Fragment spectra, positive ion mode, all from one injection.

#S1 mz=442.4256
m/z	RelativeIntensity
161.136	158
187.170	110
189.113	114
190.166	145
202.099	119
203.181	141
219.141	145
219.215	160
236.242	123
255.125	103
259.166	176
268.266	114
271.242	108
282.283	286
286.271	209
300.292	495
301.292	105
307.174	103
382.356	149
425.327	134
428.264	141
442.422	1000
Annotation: Tentative composition C27H56NO3+. Eluted at 481 s.

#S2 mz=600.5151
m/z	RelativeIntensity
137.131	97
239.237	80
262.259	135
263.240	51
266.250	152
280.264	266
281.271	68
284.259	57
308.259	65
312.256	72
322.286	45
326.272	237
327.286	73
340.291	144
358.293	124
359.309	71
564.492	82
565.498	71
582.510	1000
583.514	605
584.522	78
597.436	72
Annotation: Tentative composition C35H70NO6+. A better scan would help confirm this. (p = 0.71). Eluted at 486 s.
Peaks:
m/z 582.510 C35H68NO5+
m/z 358.293 C20H40NO4+
m/z 327.286 C20H39O3+
m/z 308.259 C19H34NO2+
m/z 284.259 C17H34NO2+
m/z 280.264 C18H34NO+
m/z 239.237 C16H31O+

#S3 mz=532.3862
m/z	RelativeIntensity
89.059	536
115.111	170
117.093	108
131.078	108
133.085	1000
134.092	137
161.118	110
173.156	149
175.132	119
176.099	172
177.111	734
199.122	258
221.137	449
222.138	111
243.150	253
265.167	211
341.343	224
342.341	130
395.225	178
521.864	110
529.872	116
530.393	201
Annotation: By mass alone: 89.059 C4H9O2+. Possible markers: 89.059 (polyethylene glycol unit). No confident formula. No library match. Eluted at 499 s.

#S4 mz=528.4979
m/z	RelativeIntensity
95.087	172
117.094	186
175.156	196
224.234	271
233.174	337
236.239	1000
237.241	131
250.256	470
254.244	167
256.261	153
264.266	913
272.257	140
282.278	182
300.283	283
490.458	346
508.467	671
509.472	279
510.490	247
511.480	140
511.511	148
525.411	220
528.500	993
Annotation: Ion formula C32H66NO4+; adduct and structure open. Eluted at 541 s.

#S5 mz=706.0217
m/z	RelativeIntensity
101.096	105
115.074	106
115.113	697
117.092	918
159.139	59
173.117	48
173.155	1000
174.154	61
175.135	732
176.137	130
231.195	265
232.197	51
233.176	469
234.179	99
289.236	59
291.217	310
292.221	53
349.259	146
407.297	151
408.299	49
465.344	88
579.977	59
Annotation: By mass alone: 173.155 C10H21O2+, 117.092 C6H13O2+, 115.113 C7H15O+. No confident formula. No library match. Eluted at 578 s.

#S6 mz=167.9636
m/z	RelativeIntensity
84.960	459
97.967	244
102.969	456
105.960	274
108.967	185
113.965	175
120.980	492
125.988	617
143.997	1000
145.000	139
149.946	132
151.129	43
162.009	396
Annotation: Likely inorganic or metal-containing ion. (p = 0.80). Eluted at 600 s.

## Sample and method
Organism: Homo sapiens
Instrument: maXis
Preparation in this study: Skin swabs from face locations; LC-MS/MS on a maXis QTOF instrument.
Sample metadata: material: facial skin swab; time: day 14, 4 hours after use; treatment: Colgate facial cleanser
Dataset: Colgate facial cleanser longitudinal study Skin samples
